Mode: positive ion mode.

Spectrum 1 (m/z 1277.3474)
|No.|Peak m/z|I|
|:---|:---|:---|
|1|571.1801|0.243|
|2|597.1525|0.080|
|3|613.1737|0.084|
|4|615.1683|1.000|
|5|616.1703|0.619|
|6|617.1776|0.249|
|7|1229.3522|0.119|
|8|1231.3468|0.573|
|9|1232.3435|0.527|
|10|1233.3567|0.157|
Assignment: Mass differences fit CH2O2 to 1231.3468, CH4S to 1229.3522. RT 435 s.

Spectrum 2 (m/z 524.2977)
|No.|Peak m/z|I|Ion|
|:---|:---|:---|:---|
|1|104.1081|0.131|C5H14NO+|
|2|124.9989|0.210|C2H6O4P+|
|3|184.0730|1.000|C5H15NO4P+|
|4|185.0778|0.198||
|5|186.0776|0.077||
|6|242.0159|0.084||
|7|338.2775|0.073||
|8|339.2839|0.217||
|9|478.3274|0.192||
|10|496.2334|0.096||
Assignment: A weak lead: LPS 18:1, C24H46NO9P, [M+H]+. RT 523 s.

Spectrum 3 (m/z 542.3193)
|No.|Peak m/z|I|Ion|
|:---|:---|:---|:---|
|1|104.1073|0.285|C5H14NO+|
|2|146.9805|0.368||
|3|147.1139|0.076||
|4|184.0719|0.398||
|5|337.2724|0.141||
|6|483.2451|1.000|C23H41NaO7P+ loss of C3H9N|
|7|484.2505|0.321||
|8|485.2451|0.075||
|9|502.3374|0.068||
|10|542.3228|0.152|C26H50NNaO7P+ precursor|
Assignment: Tentative composition C26H50NNaO7P+. Class: Glycerophospholipids. RT 508 s.

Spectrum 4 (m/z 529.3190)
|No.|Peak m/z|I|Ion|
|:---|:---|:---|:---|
|1|102.0675|0.619||
|2|124.0804|0.396||
|3|131.0665|0.143||
|4|133.0860|1.000|C6H13O3+|
|5|144.0746|0.135||
|6|146.0935|0.307||
|7|155.0977|0.165||
|8|174.0730|0.187||
|9|177.1110|0.480|C8H17O4+|
|10|196.0852|0.143||
Assignment: Tentative composition C24H49O12+. Another ion of the same compound would help confirm this. RT 381 s.

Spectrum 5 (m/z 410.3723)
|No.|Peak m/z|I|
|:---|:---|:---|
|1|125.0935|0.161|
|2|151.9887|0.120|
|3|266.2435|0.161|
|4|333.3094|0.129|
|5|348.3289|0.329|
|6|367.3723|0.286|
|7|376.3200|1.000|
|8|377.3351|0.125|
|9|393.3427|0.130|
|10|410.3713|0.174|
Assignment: Formula candidates: C24H48N3O2+ (15% of fragment height). RT 494 s.

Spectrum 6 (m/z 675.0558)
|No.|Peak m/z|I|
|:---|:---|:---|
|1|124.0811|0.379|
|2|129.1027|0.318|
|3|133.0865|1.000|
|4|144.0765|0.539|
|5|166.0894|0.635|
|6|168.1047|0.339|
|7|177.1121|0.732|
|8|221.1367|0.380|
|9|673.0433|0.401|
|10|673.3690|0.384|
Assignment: No annotation. RT 341 s.

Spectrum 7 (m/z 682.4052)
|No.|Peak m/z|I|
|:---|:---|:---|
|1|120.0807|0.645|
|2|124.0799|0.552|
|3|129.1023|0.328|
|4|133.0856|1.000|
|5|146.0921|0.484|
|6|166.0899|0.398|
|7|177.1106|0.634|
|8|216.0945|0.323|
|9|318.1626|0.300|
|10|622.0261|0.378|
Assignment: Small ions: 120.0807 C8H10N+. Possible markers: 120.0807 (phenylalanine immonium). RT 343 s.

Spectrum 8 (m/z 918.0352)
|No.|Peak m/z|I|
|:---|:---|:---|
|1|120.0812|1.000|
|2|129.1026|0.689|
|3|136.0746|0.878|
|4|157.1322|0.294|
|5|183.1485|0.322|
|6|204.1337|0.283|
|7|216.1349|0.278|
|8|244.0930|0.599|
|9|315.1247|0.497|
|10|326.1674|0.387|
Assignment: Small ions: 120.0812 C8H10N+. Possible markers: 120.0812 (phenylalanine immonium). RT 458 s.

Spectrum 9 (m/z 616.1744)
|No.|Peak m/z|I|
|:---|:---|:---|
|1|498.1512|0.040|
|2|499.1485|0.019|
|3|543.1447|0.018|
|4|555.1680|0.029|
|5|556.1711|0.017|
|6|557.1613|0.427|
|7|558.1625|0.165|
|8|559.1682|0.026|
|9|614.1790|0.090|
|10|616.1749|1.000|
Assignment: Formula candidates: C28H30N3O13+ (80% of fragment height). RT 429 s.

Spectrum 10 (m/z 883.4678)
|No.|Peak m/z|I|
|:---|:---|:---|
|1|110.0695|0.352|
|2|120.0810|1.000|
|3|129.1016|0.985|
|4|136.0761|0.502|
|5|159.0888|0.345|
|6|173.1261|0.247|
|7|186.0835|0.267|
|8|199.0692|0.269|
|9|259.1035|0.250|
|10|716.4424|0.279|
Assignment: Small ions: 120.0810 C8H10N+. Possible markers: 120.0810 (phenylalanine immonium). RT 426 s.

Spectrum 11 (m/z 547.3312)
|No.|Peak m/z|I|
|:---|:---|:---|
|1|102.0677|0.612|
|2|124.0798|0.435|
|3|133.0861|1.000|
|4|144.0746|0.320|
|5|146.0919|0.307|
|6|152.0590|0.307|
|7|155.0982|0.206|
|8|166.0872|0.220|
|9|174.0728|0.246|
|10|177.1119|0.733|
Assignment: Tentatively dodecaethylene glycol, OCCOCCOCCOCCOCCOCCOCCOCCOCCOCCOCCOCCO (C24H50O13, [M+H]+). Much of the strong signal is not assigned to this ion. RT 387 s.

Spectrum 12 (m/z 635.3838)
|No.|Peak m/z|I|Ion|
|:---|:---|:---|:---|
|1|102.0679|0.565||
|2|124.0805|0.421||
|3|133.0861|1.000|C6H13O3+|
|4|144.0754|0.247||
|5|146.0928|0.361||
|6|155.0986|0.171||
|7|166.0892|0.173||
|8|174.0719|0.108||
|9|177.1112|0.770|C8H17O4+|
|10|221.1376|0.130|C10H21O5+|
Assignment: Tentatively HO-PEG14-OH, OCCOCCOCCOCCOCCOCCOCCOCCOCCOCCOCCOCCOCCOCCO (C28H58O15, [M+H]+). Class: Organooxygen compounds. RT 380 s.
Possible structures for C28H58O15 [M+H]+ (probability): HO-PEG14-OH, OCCOCCOCCOCCOCCOCCOCCOCCOCCOCCOCCOCCOCCOCCO, p=0.51; something else, p=0.49

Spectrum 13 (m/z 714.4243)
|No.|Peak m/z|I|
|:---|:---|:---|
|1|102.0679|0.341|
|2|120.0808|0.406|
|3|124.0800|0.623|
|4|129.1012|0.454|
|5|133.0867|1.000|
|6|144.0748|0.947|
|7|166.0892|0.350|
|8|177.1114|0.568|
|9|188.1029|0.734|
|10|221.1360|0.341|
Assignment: Small ions: 133.0867 C6H13O3+, 120.0808 C8H10N+. Possible markers: 133.0867 (polyethylene glycol unit), 120.0808 (phenylalanine immonium). RT 395 s.

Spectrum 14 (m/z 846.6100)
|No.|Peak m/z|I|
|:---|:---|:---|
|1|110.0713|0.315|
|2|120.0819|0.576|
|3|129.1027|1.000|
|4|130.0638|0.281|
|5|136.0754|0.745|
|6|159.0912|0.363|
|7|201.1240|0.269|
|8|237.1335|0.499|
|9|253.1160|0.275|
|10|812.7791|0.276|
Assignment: Small ions: 120.0819 C8H10N+. Possible markers: 120.0819 (phenylalanine immonium). RT 414 s.

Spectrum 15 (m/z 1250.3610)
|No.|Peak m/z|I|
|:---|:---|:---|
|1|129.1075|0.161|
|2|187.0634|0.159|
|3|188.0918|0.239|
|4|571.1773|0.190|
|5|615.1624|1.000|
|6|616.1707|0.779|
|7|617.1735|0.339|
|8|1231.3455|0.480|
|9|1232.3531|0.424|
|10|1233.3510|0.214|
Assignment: Mass differences fit H2O to 1232.3531. RT 439 s.

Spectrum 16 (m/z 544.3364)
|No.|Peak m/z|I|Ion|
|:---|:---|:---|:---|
|1|100.9930|0.084||
|2|104.1057|0.106||
|3|131.0594|0.087||
|4|146.9796|0.179||
|5|184.0731|1.000|C5H15NO4P+|
|6|337.2795|0.092||
|7|468.6633|0.080||
|8|483.2445|0.417||
|9|484.2481|0.109||
|10|544.3337|0.078||
Assignment: Tentative composition C28H51NO7P+. Class: Glycerophospholipids. RT 505 s.

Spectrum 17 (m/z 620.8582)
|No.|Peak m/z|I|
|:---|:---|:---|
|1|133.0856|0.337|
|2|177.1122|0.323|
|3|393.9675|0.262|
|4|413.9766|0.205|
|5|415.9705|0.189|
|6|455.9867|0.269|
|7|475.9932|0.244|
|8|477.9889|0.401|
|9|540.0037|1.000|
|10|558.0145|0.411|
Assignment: Likely inorganic or metal-containing ion. This scan alone may not settle the call. RT 354 s.

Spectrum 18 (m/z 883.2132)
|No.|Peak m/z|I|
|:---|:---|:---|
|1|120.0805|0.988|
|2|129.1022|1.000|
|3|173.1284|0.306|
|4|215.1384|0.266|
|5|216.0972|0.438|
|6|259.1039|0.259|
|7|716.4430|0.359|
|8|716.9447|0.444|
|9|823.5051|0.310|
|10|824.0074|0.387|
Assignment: Small ions: 120.0805 C8H10N+. Possible markers: 120.0805 (phenylalanine immonium). RT 402 s.

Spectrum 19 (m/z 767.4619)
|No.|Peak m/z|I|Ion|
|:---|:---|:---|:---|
|1|102.0675|0.243||
|2|124.0806|0.357||
|3|133.0862|1.000|C6H13O3+|
|4|144.0761|0.269||
|5|146.0941|0.259||
|6|155.0970|0.142||
|7|166.0884|0.327||
|8|177.1110|0.682|C8H17O4+|
|9|188.1016|0.258||
|10|221.1375|0.214|C10H21O5+|
Assignment: Tentatively HO-PEG17-OH, OCCOCCOCCOCCOCCOCCOCCOCCOCCOCCOCCOCCOCCOCCOCCOCCOCCO (C34H70O18, [M+H]+). RT 384 s.
Possible structures for C34H70O18 [M+H]+ (probability): HO-PEG17-OH, OCCOCCOCCOCCOCCOCCOCCOCCOCCOCCOCCOCCOCCOCCOCCOCCOCCO, p=0.58; something else, p=0.42

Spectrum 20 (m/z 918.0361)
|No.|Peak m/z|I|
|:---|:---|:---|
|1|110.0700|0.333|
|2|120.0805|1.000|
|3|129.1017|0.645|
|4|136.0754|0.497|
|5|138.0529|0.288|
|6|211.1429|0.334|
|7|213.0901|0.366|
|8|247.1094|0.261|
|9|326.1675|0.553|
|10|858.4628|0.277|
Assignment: Small ions: 120.0805 C8H10N+. Possible markers: 120.0805 (phenylalanine immonium). RT 486 s.

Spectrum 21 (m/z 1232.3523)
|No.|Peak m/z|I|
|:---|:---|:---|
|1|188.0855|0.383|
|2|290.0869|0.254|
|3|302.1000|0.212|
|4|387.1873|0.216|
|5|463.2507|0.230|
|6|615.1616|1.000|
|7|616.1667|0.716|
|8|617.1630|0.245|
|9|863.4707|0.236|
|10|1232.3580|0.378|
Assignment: Unassigned. RT 452 s.

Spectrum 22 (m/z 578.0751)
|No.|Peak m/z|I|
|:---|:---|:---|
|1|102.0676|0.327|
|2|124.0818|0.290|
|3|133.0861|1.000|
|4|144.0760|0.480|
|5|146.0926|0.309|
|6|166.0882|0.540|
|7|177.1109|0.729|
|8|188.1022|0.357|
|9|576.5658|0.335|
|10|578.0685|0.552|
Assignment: Small ions: 144.0760 C5H10N3O2+. RT 349 s.

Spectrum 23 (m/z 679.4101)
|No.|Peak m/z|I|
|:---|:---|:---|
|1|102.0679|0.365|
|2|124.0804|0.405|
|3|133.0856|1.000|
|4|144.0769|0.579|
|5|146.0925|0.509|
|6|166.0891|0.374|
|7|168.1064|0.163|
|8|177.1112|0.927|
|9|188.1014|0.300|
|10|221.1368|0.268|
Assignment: Tentative composition C30H63O16+. This scan alone may not settle the call. RT 383 s.

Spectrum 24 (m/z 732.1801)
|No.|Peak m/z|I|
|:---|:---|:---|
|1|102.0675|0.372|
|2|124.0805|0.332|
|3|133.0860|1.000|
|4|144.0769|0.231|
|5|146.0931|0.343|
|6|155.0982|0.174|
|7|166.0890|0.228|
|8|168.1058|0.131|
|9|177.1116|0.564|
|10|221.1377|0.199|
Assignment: No confident match or formula. RT 365 s.

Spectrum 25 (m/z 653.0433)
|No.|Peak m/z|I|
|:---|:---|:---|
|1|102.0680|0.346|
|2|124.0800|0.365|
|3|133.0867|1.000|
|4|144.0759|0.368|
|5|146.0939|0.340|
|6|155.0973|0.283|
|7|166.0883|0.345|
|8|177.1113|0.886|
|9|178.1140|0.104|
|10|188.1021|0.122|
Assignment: Small ions: 144.0759 C5H10N3O2+, 133.0867 C6H13O3+. Possible markers: 133.0867 (polyethylene glycol unit). RT 338 s.

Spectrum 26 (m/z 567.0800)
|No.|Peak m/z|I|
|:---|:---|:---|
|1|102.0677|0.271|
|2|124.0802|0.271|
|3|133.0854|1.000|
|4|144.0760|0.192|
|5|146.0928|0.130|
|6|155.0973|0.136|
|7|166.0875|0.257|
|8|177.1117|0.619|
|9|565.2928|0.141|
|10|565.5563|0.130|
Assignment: Small ions: 166.0875 C9H12NO2+, 144.0760 C5H10N3O2+. RT 350 s.

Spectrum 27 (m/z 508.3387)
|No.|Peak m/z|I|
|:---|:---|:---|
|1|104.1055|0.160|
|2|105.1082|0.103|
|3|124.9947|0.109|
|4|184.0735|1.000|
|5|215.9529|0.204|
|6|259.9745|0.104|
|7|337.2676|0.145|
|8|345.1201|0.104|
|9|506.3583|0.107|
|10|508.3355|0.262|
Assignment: Likely the lipid LPC 17:1 (C25H50NO7P, [M+H]+). RT 515 s.

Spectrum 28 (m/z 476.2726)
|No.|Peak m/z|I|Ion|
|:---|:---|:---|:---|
|1|195.0030|0.246|C3H9NaO6P+|
|2|306.2768|0.167|C18H37NNaO+|
|3|313.2721|0.480|C19H37O3+|
|4|314.2773|0.228||
|5|337.2738|0.305||
|6|415.2206|0.315|C19H37NaO6P+ loss of C2H7NO|
|7|431.1875|0.161||
|8|433.2322|1.000|C19H39NaO7P+ loss of C2H5N|
|9|434.2335|0.204||
|10|449.1920|0.201||
Assignment: Likely the lipid LPE 16:0 (C21H44NO7P, [M+Na]+). RT 516 s.

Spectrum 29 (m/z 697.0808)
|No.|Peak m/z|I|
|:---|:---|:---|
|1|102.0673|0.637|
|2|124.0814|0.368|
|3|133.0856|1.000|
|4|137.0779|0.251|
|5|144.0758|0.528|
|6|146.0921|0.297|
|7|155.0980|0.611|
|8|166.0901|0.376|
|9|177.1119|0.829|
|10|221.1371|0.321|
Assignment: Small ions: 144.0758 C5H10N3O2+. RT 344 s.

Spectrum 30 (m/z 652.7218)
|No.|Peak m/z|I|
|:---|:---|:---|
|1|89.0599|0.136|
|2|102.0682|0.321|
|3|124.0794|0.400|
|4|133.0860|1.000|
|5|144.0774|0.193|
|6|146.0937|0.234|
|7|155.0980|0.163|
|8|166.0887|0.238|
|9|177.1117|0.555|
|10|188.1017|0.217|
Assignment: Small ions: 89.0599 C4H9O2+. RT 339 s.

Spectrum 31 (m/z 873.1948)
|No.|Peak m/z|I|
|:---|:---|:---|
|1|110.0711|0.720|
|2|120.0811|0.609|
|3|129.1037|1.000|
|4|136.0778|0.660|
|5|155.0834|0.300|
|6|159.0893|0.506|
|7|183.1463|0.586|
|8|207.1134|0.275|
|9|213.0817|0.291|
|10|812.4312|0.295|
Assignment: Small ions: 120.0811 C8H10N+. Possible markers: 120.0811 (phenylalanine immonium). RT 415 s.

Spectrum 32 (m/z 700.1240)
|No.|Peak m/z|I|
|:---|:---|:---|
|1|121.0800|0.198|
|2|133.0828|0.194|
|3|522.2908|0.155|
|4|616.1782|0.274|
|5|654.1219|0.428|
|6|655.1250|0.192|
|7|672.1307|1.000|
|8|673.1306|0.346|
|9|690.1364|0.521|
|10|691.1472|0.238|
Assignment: Mass differences fit CO to 672.1307, CH2O2 to 654.1219. RT 434 s.

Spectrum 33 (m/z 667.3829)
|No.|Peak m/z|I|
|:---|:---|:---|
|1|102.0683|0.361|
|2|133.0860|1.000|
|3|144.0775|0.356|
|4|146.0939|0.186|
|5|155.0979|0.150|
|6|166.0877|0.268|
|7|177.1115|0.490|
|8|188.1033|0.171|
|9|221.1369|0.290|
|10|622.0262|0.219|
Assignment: No annotation. RT 340 s.

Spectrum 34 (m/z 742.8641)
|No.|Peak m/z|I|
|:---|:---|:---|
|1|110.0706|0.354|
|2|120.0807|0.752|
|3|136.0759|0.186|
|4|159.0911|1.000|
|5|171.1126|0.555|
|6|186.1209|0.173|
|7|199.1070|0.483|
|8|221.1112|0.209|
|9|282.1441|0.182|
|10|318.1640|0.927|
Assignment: Small ions: 120.0807 C8H10N+. Possible markers: 120.0807 (phenylalanine immonium). RT 354 s.

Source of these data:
Species: Homo sapiens
MS platform: maXis
Method: aqueous extract, maXis
Material: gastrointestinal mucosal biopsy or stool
Study: Human dataset
Keywords: Human, Gastrointestinal tract
